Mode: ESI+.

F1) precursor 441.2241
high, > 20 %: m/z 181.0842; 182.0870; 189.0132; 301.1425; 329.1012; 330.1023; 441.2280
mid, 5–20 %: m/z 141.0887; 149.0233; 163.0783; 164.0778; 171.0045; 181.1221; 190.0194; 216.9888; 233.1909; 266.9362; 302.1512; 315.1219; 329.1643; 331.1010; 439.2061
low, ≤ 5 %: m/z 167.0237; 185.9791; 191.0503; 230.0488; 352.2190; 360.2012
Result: Ion formula probably C24H34NaO6+. Confidence 0.58. Eluted at 13.8 min.
Fragment ions: 441.2280 = precursor; 329.1012 = C16H18NaO6+ loss of C8H16; 233.1909 = C16H25O+; 149.0233 = C8H5O3+; 141.0887 = C6H14NaO2+

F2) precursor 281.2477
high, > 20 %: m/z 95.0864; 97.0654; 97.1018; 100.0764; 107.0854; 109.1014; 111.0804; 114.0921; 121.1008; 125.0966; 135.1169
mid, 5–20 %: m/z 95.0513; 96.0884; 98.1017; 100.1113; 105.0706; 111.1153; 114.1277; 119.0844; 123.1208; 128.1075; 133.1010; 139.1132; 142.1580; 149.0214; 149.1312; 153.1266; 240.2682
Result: Ion C18H33O2+, likely [M+H]+ of C18H32O2; structure open. Class: Fatty Acyls. Confidence 0.79. Eluted at 13.9 min.
Fragment ions: 153.1266 = C10H17O+ loss of C8H16O; 149.1312 = C11H17+ loss of C7H16O2; 139.1132 = C9H15O+ loss of C9H18O; 135.1169 = C10H15+ loss of C8H18O2; 133.1010 = C10H13+ loss of C8H20O2; 125.0966 = C8H13O+ loss of C10H20O; 121.1008 = C9H13+ loss of C9H20O2; 119.0844 = C9H11+ loss of C9H22O2; 111.1153 = C8H15+ loss of C10H18O2; 111.0804 = C7H11O+ loss of C11H22O; 109.1014 = C8H13+ loss of C10H20O2; 107.0854 = C8H11+ loss of C10H22O2; 105.0706 = C8H9+ loss of C10H24O2; 97.1018 = C7H13+ loss of C11H20O2; 97.0654 = C6H9O+ loss of C12H24O; 95.0864 = C7H11+ loss of C11H22O2

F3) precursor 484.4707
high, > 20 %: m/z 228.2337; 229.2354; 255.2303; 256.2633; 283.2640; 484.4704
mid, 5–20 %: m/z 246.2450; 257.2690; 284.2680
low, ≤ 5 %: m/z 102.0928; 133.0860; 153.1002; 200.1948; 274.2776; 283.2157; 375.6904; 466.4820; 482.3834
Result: Ion formula probably C30H62NO3+. Confidence 0.84. Eluted at 13.9 min.
Fragment ions: 484.4704 = precursor; 283.2640 = C18H35O2+; 256.2633 = C16H34NO+; 255.2303 = C16H31O2+; 246.2450 = C14H32NO2+; 228.2337 = C14H30NO+; 102.0928 = C5H12NO+
Possible structures for C30H61NO3 [M+H]+ (probability): 0.10 CCCCCCCCCCCCCCCC(=O)OCCN(CCO)CCCCCCCCCC (in silico); 0.90 none of these

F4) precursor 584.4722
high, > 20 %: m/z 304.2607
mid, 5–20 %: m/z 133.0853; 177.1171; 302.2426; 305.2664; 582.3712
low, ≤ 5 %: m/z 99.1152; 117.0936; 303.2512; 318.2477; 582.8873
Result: Tentatively CCCCCCCCCCCCCCOCCOCCOCCOCCOCCOCCOCCOCCO or a related isomer (C30H62O9, [M+NH4]+). Confidence 0.55. Eluted at 13.9 min.
Fragment ions: 133.0853 = C6H13O3+
Possible structures for C30H62O9 [M+NH4]+ (probability): 0.55 CCCCCCCCCCCCCCOCCOCCOCCOCCOCCOCCOCCOCCO; 0.45 none of these

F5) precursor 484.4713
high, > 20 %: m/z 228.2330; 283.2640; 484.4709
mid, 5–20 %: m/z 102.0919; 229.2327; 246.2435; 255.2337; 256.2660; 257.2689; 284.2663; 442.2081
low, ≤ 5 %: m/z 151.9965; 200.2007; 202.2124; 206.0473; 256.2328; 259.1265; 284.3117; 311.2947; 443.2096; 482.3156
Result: Ion formula probably C30H62NO3+. Confidence 0.84. Eluted at 13.9 min.
Fragment ions: 484.4709 = precursor; 283.2640 = C18H35O2+; 256.2660 = C16H34NO+; 255.2337 = C16H31O2+; 246.2435 = C14H32NO2+; 228.2330 = C14H30NO+; 102.0919 = C5H12NO+
Possible structures for C30H61NO3 [M+H]+ (probability): 0.10 CCCCCCCCCCCCCCCC(=O)OCCN(CCO)CCCCCCCCCC (in silico); 0.90 none of these

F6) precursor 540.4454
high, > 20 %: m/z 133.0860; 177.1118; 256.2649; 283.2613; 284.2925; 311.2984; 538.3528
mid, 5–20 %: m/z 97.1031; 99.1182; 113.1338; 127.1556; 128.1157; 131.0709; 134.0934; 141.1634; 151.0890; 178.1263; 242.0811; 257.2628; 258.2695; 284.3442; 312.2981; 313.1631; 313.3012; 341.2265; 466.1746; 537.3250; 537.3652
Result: Ion formula probably C28H62NO8+. Confidence 0.58. Eluted at 13.9 min.
Fragment ions: 284.2925 = C18H38NO+; 283.2613 = C18H35O2+; 256.2649 = C16H34NO+; 141.1634 = C10H21+; 131.0709 = C6H11O3+; 113.1338 = C8H17+; 99.1182 = C7H15+

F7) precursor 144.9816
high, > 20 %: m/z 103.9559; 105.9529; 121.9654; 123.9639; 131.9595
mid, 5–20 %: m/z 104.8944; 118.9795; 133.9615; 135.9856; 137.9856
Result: Reads as inorganic or metal-containing ion. Confidence 0.80. Eluted at 13.9 min.

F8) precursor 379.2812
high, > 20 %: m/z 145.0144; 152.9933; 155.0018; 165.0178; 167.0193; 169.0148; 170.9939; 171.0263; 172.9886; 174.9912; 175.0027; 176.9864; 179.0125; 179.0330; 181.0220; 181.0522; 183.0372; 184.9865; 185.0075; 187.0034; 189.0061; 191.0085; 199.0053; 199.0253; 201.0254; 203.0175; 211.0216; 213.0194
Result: The ion is C21H40NaO4+. This ion alone may not settle the call. Much of the strong signal is not assigned to this ion. Eluted at 13.9 min.

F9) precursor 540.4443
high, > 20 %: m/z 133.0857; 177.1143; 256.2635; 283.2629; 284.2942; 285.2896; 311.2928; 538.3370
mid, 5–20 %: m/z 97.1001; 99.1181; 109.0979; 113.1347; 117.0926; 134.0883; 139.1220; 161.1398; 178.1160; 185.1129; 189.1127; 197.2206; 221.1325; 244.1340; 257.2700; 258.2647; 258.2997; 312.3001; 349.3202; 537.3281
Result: Ion formula probably C28H62NO8+. Confidence 0.58. Eluted at 13.9 min.
Fragment ions: 284.2942 = C18H38NO+; 283.2629 = C18H35O2+; 256.2635 = C16H34NO+; 189.1127 = C9H17O4+; 117.0926 = C6H13O2+; 99.1181 = C7H15+; 97.1001 = C7H13+

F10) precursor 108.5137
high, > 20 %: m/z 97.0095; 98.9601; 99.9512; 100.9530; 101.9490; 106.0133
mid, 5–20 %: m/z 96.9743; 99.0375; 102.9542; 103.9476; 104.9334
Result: Reads as inorganic or metal-containing ion. Confidence 0.80. Eluted at 14.0 min.

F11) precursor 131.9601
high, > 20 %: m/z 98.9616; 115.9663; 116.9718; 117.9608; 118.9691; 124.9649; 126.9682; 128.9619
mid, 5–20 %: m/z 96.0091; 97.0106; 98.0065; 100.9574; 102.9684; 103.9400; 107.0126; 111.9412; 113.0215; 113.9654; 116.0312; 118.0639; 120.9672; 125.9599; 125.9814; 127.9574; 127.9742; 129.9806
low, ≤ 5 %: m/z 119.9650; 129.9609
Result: Reads as inorganic or metal-containing ion. Confidence 0.80. Eluted at 14.1 min.

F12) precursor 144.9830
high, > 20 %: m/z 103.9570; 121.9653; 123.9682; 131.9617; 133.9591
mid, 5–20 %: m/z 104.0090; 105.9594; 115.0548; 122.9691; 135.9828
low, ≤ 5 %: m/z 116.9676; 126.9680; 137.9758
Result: Reads as inorganic or metal-containing ion. Confidence 0.80. Eluted at 14.1 min.

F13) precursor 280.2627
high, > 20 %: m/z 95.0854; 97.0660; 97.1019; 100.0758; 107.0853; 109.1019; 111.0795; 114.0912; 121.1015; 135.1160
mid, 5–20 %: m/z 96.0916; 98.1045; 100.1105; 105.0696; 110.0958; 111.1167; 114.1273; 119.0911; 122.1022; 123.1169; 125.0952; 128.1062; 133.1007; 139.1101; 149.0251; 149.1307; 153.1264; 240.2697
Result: Ion formula probably C18H34NO+. This scan alone may not settle the call. Confidence 0.58. Eluted at 14.1 min.
Fragment ions: 153.1264 = C10H17O+ loss of C8H17N; 149.1307 = C11H17+ loss of C7H17NO; 139.1101 = C9H15O+ loss of C9H19N; 135.1160 = C10H15+ loss of C8H19NO; 133.1007 = C10H13+ loss of C8H21NO; 128.1062 = C7H14NO+ loss of C11H20; 125.0952 = C8H13O+ loss of C10H21N; 123.1169 = C9H15+ loss of C9H19NO; 121.1015 = C9H13+ loss of C9H21NO; 114.1273 = C7H16N+ loss of C11H18O; 114.0912 = C6H12NO+ loss of C12H22; 111.1167 = C8H15+ loss of C10H19NO; 111.0795 = C7H11O+ loss of C11H23N; 110.0958 = C7H12N+ loss of C11H22O; 109.1019 = C8H13+ loss of C10H21NO; 107.0853 = C8H11+ loss of C10H23NO; 105.0696 = C8H9+ loss of C10H25NO; 100.1105 = C6H14N+ loss of C12H20O; 100.0758 = C5H10NO+ loss of C13H24; 97.1019 = C7H13+ loss of C11H21NO; 97.0660 = C6H9O+ loss of C12H25N; 95.0854 = C7H11+ loss of C11H23NO

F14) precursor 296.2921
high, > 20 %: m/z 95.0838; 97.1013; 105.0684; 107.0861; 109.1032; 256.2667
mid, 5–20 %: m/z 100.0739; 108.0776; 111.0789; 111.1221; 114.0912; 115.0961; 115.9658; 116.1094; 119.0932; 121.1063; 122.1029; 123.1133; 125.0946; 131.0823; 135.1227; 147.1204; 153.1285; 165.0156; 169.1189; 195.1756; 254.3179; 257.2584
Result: Ion formula probably C19H38NO+. This scan alone may not settle the call. Confidence 0.73. Eluted at 14.1 min.
Fragment ions: 195.1756 = C13H23O+ loss of C6H15N; 153.1285 = C10H17O+ loss of C9H21N; 125.0946 = C8H13O+ loss of C11H25N; 114.0912 = C6H12NO+ loss of C13H26; 111.0789 = C7H11O+ loss of C12H27N; 107.0861 = C8H11+ loss of C11H27NO; 105.0684 = C8H9+ loss of C11H29NO; 100.0739 = C5H10NO+ loss of C14H28; 97.1013 = C7H13+ loss of C12H25NO; 95.0838 = C7H11+

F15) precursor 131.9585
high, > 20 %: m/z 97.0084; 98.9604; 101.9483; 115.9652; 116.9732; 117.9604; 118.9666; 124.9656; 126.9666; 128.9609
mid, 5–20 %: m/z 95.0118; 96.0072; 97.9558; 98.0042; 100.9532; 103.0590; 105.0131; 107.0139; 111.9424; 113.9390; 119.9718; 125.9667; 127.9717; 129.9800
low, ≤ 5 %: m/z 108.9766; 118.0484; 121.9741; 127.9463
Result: Reads as inorganic or metal-containing ion. Confidence 0.80. Eluted at 14.1 min.

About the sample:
Source: Penicillium solitum
MS platform: compact
Preparation in this study: Cultures grown on Cheese Curd Agar, extracted with acetonitrile, analysed by LC-MS/MS on a Bruker compact instrument.
Sample metadata: genotype: laeA knockout; extract: acetonitrile; medium: Cheese Curd Agar; method: LC-MS/MS, Bruker compact
Title: 20200304 WT laeA P.solitum extracts
